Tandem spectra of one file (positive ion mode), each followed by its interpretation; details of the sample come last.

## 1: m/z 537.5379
190.905 | 0.04
280.866 | 0.05
281.295 | 0.16 C18H37N2+
282.281 | 1.00 C18H36NO+
283.282 | 0.26
299.306 | 0.26 C18H39N2O+
318.792 | 0.12
336.805 | 0.12
354.811 | 0.05
363.788 | 0.16
365.163 | 0.06
371.165 | 0.05
372.167 | 0.05
379.784 | 0.05
381.800 | 0.15
397.792 | 0.04
408.787 | 0.10
426.799 | 0.05
453.782 | 0.06
[M+H]+ of C34H68N2O2; a weak lead is N-[2-(hexadecanoylamino)ethyl]hexadecanamide, CCCCCCCCCCCCCCCC(=O)NCCNC(=O)CCCCCCCCCCCCCCC or something close to it. Likely class: Fatty Acyls. RT 639 s.
Ranked candidates for C34H68N2O2 [M+H]+: N-[2-(hexadecanoylamino)ethyl]hexadecanamide, CCCCCCCCCCCCCCCC(=O)NCCNC(=O)CCCCCCCCCCCCCCC: 0.66; not listed: 0.34

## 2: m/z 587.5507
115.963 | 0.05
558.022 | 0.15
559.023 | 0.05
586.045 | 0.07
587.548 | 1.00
Composition C36H72N2NaO2+; not identified further. Another ion of the same compound would help confirm this. RT 639 s.

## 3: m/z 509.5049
226.216 | 0.16 C14H28NO+
253.263 | 0.13
254.248 | 0.98 C16H32NO+
255.251 | 0.18
271.276 | 0.18 C16H35N2O+
281.296 | 0.14 C18H37N2+
282.280 | 1.00 C18H36NO+
283.283 | 0.20
299.305 | 0.17 C18H39N2O+
300.313 | 0.05
310.313 | 0.11
[M+H]+ of C32H64N2O2; a weak lead is N-[2-(tetradecanoylamino)ethyl]hexadecanamide, CCCCCCCCCCCCCCCC(=O)NCCNC(=O)CCCCCCCCCCCCC or something close to it. Likely class: Fatty Acyls. RT 643 s.
Ranked candidates for C32H64N2O2 [M+H]+: N-[2-(tetradecanoylamino)ethyl]hexadecanamide, CCCCCCCCCCCCCCCC(=O)NCCNC(=O)CCCCCCCCCCCCC: 0.50; not listed: 0.50

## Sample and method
Sample origin: Acinonyx jubatus
MS platform: maXis
Method: C18 UHPLC, maXis Q-TOF, positive mode
Material: feces
Extract: 50% methanol
Treatment: beef-only diet
Data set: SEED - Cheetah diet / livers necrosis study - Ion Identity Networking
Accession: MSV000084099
